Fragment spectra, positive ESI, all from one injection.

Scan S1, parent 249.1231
**TOP, > 70 %** 144.0804 [C10H10N+],168.0803 [C12H10N+ (CH7NO3 lost)],172.0746 [C11H10NO+ (C2H7NO2 lost)]
**HIGH, 30–70 %** 158.0971 [C11H12N+ (C2H5NO3 lost)],196.0754 [C13H10NO+ (2 H2O + NH3 lost)]
**MID, 10–30 %** 130.0646 [C9H8N+],132.0800 [C9H10N+],143.0709 [C7H11O3+],156.0815 [C11H10N+ (C2H7NO3 lost)],159.1004,160.0751 [C10H10NO+ (C3H7NO2 lost)],169.0878 [C12H11N+•],183.0679 [C12H9NO+•],214.0869
**LOW, ≤ 10 %** 84.0787,91.0504 [C2H7N2O2+],110.0730,117.0594,120.0803 [C8H10N+],142.0668,146.0600 [C9H8NO+],153.0688 [C12H9+ (CH8N2O3 lost)],154.0642 [C11H8N+ (C2H9NO3 lost)],157.0856,162.0903 [C10H12NO+ (C3H5NO2 lost)],167.0744,170.0948,171.0973,174.0912 [C11H12NO+ (C2H5NO2 lost)],176.0803,184.0763 [C12H10NO+ (CH7NO2 lost)],185.1102,186.0374,188.1074 [C12H14NO+ (CH3NO2 lost)],203.1241,232.0954 [C13H14NO3+ (NH3 lost)]
What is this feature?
C13H17N2O3+; most likely C13H16N2O3 as [M+H]+. No structure assigned. (p = 0.80). tR 183 s.
Candidates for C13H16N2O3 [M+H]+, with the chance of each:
  2-amino-3-[2-(2-hydroxyethyl)-1H-indol-3-yl]propanoic acid, NC(Cc1c(CCO)[nH]c2ccccc12)C(=O)O: 26%
  NC(CC12COCC1Nc1ccccc12)C(=O)O: 6%
  NC(CC12CCOC1Nc1ccccc12)C(=O)O: 4%
  NC(CC12OCCC1Nc1ccccc12)C(=O)O: 4%
  something else: 60%

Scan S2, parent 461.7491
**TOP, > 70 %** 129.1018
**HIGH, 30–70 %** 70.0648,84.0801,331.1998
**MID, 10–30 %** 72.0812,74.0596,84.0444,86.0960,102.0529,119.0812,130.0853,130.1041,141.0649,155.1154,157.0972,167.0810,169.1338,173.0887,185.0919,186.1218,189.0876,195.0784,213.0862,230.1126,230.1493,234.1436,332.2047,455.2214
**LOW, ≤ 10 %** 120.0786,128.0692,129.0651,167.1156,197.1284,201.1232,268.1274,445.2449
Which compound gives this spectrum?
Small ions: 169.1338 C9H17N2O+, 157.0972 C7H13N2O2+, 141.0649 C6H9N2O2+, 129.1018 C6H13N2O+, 129.0651 C5H9N2O2+, 119.0812 C4H11N2O2+, 86.0960 C5H12N+, 84.0801 C5H10N+, 84.0444 C4H6NO+, 74.0596 C3H8NO+, 72.0812 C4H10N+, 70.0648 C4H8N+. Possible markers: 84.0801 (lysine or pipecolate immonium), 84.0444 (glutamate or glutamine fragment), 70.0648 (proline immonium). Formula: undetermined. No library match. tR 185 s.

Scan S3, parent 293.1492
**TOP, > 70 %** 144.0806 [C10H10N+]
**MID, 10–30 %** 120.0809 [C8H10N+],123.0434 [C7H7O2+]
**LOW, ≤ 10 %** 70.0644,84.0426,84.0795,86.0949,100.0741,110.0689,115.0537,129.1024 [C6H13N2O+],130.0849,132.0820,143.0736,145.0838,147.1125,156.0783,160.9905,165.0557,175.1245,185.1074 [C12H13N2+],186.0941,197.9667,221.0114,229.1440,239.0233,246.1053,257.0328,258.1091
What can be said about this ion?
Best ion formula, uncertain: C15H21N2O4+. Likely class: Indoles and derivatives. (p = 0.56). tR 189 s.

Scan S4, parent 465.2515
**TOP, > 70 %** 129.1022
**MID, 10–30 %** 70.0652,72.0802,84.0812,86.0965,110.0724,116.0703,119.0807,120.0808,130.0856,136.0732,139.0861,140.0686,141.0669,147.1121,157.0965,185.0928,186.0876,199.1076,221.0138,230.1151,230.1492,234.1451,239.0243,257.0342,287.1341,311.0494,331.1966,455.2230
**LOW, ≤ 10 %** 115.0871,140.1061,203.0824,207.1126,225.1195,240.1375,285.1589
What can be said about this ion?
Small ions: 147.1121 C6H15N2O2+, 129.1022 C6H13N2O+, 120.0808 C8H10N+, 119.0807 C4H11N2O2+, 116.0703 C5H10NO2+, 115.0871 C5H11N2O+, 86.0965 C5H12N+, 84.0812 C5H10N+, 72.0802 C4H10N+, 70.0652 C4H8N+. Possible markers: 86.0965 (leucine or isoleucine immonium), 84.0812 (lysine or pipecolate immonium), 70.0652 (proline immonium). Formula: undetermined. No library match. tR 189 s.

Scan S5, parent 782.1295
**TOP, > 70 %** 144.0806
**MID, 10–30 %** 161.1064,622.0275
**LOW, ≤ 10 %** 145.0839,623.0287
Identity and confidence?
Small ions: 161.1064 C10H13N2+, 144.0806 C10H10N+. Formula: undetermined. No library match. tR 180 s.

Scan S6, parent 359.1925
**TOP, > 70 %** 86.0960 [C5H12N+],130.0861 [C6H12NO2+],147.1129 [C6H15N2O2+]
**HIGH, 30–70 %** 84.0809 [C5H10N+],129.1017 [C6H13N2O+],141.1016 [C7H13N2O+],155.1179 [C8H15N2O+],166.0840,200.1375,201.1221 [C9H17N2O3+],260.1964 [C12H26N3O3+ (C3HNO3 lost)]
**MID, 10–30 %** 87.0553 [C3H7N2O+],96.0803 [C6H10N+],110.0226 [C5H4NO2+],113.1073 [C6H13N2+],116.0711 [C5H10NO2+],148.1142,183.1140,185.0567,203.0647,211.1083 [C10H15N2O3+],231.0624,282.1469,309.1089,326.1350,352.1478,354.1308
**LOW, ≤ 10 %** 85.0396 [C3H5N2O+],88.0392 [C3H6NO2+],98.0229 [C4H4NO2+],120.0804 [C8H10N+],138.0905 [C8H12NO+],197.1274 [C10H17N2O2+],242.1878,261.1994,307.1647
What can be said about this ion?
C15H27N4O6+; most likely C15H26N4O6 as [M+H]+. No structure assigned. This scan alone may not settle the call. (p = 0.82). tR 190 s.

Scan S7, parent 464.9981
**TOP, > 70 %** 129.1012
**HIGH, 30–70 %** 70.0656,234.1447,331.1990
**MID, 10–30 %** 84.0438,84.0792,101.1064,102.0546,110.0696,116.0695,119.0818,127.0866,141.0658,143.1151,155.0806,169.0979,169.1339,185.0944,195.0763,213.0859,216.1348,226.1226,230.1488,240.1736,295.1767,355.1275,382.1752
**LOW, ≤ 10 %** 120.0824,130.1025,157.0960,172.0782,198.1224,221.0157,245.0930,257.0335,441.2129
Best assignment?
Small ions: 169.1339 C9H17N2O+, 141.0658 C6H9N2O2+, 127.0866 C6H11N2O+, 119.0818 C4H11N2O2+, 102.0546 C4H8NO2+, 101.1064 C5H13N2+, 84.0438 C4H6NO+, 70.0656 C4H8N+. Possible markers: 84.0438 (glutamate or glutamine fragment), 70.0656 (proline immonium). Formula: undetermined. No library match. tR 188 s.

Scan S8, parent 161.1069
**TOP, > 70 %** 144.0804 [C10H10N+ (NH3 lost)]
**HIGH, 30–70 %** 143.0727 [C10H9N+•]
**MID, 10–30 %** 115.0540 [C9H7+ (CH6N2 lost)],117.0684
**LOW, ≤ 10 %** 91.0542 [C7H7+ (C3H6N2 lost)],103.0542 [C8H7+ (C2H6N2 lost)],116.0566,118.0663,127.0538,128.0501,129.0540,142.0654,145.0653,145.0837,155.0591
Which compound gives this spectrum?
[M+H]+ of C10H12N2, probably Tryptamine, NCCc1c[nH]c2ccccc12. Likely class: Indoles and derivatives. (p = 0.83). tR 178 s.
Candidates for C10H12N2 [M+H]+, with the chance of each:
  Tryptamine, NCCc1c[nH]c2ccccc12: 83%
  something else: 17%

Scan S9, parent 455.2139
**TOP, > 70 %** 195.0758 [C9H11N2O3+],223.0709 [C10H11N2O4+]
**MID, 10–30 %** 116.0703 [C5H10NO2+],224.0732
**LOW, ≤ 10 %** 70.0642,84.0805,86.0944,122.0594 [C7H8NO+],126.0563,129.1024 [C6H13N2O+],132.0654 [C5H10NO3+],133.0764,136.0761,161.0716,166.0541,167.0825,169.0976,179.0821,196.0799,213.0864,232.1459,237.1252,294.1445 [C14H20N3O4+],322.1400 [C15H20N3O5+]
What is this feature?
Best ion formula, uncertain: C20H31N4O8+. The call may need more than this one scan. (p = 0.53). tR 183 s.

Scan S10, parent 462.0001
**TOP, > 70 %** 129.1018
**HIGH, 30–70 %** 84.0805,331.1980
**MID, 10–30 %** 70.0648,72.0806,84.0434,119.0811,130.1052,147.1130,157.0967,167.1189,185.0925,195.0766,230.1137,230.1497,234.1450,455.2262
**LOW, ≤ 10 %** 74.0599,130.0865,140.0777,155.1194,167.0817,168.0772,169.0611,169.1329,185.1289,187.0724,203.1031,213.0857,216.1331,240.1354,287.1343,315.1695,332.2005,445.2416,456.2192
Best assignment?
Small ions: 157.0967 C7H13N2O2+, 147.1130 C6H15N2O2+, 130.0865 C6H12NO2+, 119.0811 C4H11N2O2+, 84.0805 C5H10N+, 74.0599 C3H8NO+, 72.0806 C4H10N+, 70.0648 C4H8N+. Possible markers: 84.0805 (lysine or pipecolate immonium), 70.0648 (proline immonium). Formula: undetermined. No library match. tR 184 s.

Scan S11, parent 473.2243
**TOP, > 70 %** 223.0710 [C10H11N2O4+]
**HIGH, 30–70 %** 195.0760 [C9H11N2O3+]
**MID, 10–30 %** 116.0699 [C5H10NO2+],224.0745,294.1439 [C14H20N3O4+]
**LOW, ≤ 10 %** 122.0596,161.0709,196.0794,213.0870,232.1442,295.1470,322.1394 [C15H20N3O5+]
What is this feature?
Best ion formula, uncertain: C20H33N4O9+. Another ion of the same compound would help confirm this. (p = 0.73). tR 182 s.

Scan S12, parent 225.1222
**TOP, > 70 %** 134.0963 [C9H12N+ (C2H5NO3 lost)]
**MID, 10–30 %** 84.0807 [C5H10N+],107.0852 [C8H11+],161.1072 [C10H13N2+ (CH2O2 + H2O lost)]
**LOW, ≤ 10 %** 80.0492,82.0647 [C5H8N+],84.9588,85.0285 [C4H5O2+],86.0967,91.0539 [C7H7+],98.9752,106.0677,116.0704,117.0683,118.0641,121.0642,132.0795,135.0980,136.0758,144.0982,149.0968,162.1102
What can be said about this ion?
Best ion formula, uncertain: C11H17N2O3+. (p = 0.63). tR 185 s.

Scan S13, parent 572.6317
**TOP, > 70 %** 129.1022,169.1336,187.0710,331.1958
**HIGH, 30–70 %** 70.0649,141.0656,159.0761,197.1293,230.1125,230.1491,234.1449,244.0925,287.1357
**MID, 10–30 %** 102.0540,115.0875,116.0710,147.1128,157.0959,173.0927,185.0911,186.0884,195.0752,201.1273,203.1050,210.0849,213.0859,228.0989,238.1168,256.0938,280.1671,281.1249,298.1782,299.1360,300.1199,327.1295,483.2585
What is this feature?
Small ions: 169.1336 C9H17N2O+, 159.0761 C6H11N2O3+, 147.1128 C6H15N2O2+, 141.0656 C6H9N2O2+, 129.1022 C6H13N2O+, 116.0710 C5H10NO2+, 70.0649 C4H8N+. Possible markers: 70.0649 (proline immonium). Formula: undetermined. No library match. tR 187 s.

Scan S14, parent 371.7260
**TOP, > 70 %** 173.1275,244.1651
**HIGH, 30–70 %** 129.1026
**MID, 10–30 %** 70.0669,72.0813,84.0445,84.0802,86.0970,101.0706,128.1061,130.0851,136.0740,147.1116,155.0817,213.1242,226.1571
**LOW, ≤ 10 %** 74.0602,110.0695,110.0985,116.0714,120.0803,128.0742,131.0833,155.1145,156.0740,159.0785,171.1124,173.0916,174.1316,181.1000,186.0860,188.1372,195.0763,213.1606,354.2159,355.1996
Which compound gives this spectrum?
Small ions: 171.1124 C8H15N2O2+, 155.0817 C7H11N2O2+, 129.1026 C6H13N2O+, 120.0803 C8H10N+, 101.0706 C4H9N2O+, 86.0970 C5H12N+, 84.0802 C5H10N+, 84.0445 C4H6NO+, 74.0602 C3H8NO+, 72.0813 C4H10N+. Possible markers: 86.0970 (leucine or isoleucine immonium). Formula: undetermined. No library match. tR 186 s.

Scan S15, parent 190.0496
**TOP, > 70 %** 162.0544 [C9H8NO2+ (CO lost)]
**HIGH, 30–70 %** 116.0491 [C8H6N+ (C2H2O3 lost)],144.0441 [C9H6NO+ (CH2O2 lost)]
**LOW, ≤ 10 %** 89.0386,117.0543,118.0654,135.0449,145.0465,163.0559
Annotation?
[M+H]+ of C10H7NO3, probably Kynurenic acid, O=C(O)c1cc(=O)c2ccccc2[nH]1. Likely class: Quinolines and derivatives. (p = 0.79). tR 187 s.
Candidates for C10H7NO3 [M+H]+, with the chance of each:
  Kynurenic acid, O=C(O)c1cc(=O)c2ccccc2[nH]1: 79%
  8-hydroxy-2-quinolinecarboxylic acid, O=C(O)c1ccc2cccc(O)c2n1: 5%
  something else: 16%

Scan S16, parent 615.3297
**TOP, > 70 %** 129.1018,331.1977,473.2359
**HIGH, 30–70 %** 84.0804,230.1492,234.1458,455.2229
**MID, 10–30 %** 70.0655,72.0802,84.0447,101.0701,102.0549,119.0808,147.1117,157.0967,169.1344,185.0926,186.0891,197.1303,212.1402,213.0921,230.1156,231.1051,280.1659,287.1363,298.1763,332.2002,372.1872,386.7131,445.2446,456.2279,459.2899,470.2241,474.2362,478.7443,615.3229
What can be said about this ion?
Small ions: 157.0967 C7H13N2O2+, 129.1018 C6H13N2O+, 119.0808 C4H11N2O2+, 102.0549 C4H8NO2+, 101.0701 C4H9N2O+, 84.0804 C5H10N+, 84.0447 C4H6NO+, 72.0802 C4H10N+, 70.0655 C4H8N+. Possible markers: 84.0804 (lysine or pipecolate immonium), 84.0447 (glutamate or glutamine fragment). Formula: undetermined. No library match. tR 184 s.

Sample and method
Organism or sample type: Acinonyx jubatus
Mass spectrometer: maXis
Sample: material: feces; method: C18 positive ESI maXis; health: healthy
Data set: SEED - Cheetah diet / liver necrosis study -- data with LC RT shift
